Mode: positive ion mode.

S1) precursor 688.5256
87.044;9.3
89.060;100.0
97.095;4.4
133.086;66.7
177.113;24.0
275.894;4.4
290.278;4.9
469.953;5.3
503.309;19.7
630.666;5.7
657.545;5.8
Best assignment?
Likely formula C34H70O12 ([M+NH4]+, ion C34H74NO12+). Likely class: Organooxygen compounds. It comes off at 376 s.
Chance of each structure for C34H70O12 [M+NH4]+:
- CCCCCCCCCCCCOCCOCCOCCOCCOCCOCCOCCOCCOCCOCCOCCO: 0.36
- CCCCCCCCCCC(C)OCCOCCOCCOCCOCCOCCOCCOCCOCCOCCOCCO (in silico): 0.04
- none of these: 0.60
Fragment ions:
- 503.309 C22H47O12+
- 177.113 C8H17O4+
- 133.086 C6H13O3+
- 89.060 C4H9O2+
- 87.044 C4H7O2+

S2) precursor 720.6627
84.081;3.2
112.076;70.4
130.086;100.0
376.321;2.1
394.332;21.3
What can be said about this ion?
Small ions: 130.086 C6H12NO2+, 112.076 C6H10NO+. Formula candidates: C44H86N3O4+ 0.32. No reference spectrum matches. It comes off at 412 s.

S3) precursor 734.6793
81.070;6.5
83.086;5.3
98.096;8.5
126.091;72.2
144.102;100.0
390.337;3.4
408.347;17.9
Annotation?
Small ions: 144.102 C7H14NO2+, 126.091 C7H12NO+, 98.096 C6H12N+, 83.086 C6H11+, 81.070 C6H9+. Formula candidates: C45H88N3O4+ 0.09. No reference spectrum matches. It comes off at 431 s.

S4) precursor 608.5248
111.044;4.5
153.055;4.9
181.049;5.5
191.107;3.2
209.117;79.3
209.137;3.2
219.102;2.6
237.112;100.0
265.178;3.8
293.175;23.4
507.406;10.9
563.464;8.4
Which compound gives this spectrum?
Ion formula probably C37H70NO5+. It comes off at 448 s.
Fragment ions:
- 507.406 C31H55O5+
- 293.175 C17H25O4+
- 237.112 C13H17O4+
- 209.117 C12H17O3+
- 181.049 C9H9O4+
- 153.055 C8H9O3+
- 111.044 C6H7O2+

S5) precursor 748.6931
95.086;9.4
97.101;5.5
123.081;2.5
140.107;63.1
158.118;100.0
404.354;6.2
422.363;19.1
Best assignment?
Small ions: 158.118 C8H16NO2+, 140.107 C8H14NO+, 97.101 C7H13+, 95.086 C7H11+. Formula candidates: C46H90N3O4+ 0.25. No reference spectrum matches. It comes off at 459 s.

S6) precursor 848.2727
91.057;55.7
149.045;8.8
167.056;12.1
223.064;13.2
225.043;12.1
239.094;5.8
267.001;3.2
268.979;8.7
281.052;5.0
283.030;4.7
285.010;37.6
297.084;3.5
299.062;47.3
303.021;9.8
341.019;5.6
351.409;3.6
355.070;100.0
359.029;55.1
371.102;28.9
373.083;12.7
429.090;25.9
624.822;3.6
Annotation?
Likely siloxane background ion. It comes off at 478 s.

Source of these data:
Instrument: Q Exactive
Study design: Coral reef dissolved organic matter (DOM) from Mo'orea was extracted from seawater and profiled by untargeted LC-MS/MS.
Method: Q Exactive LC-MS/MS, PPL extract
Run type: blank
Dataset: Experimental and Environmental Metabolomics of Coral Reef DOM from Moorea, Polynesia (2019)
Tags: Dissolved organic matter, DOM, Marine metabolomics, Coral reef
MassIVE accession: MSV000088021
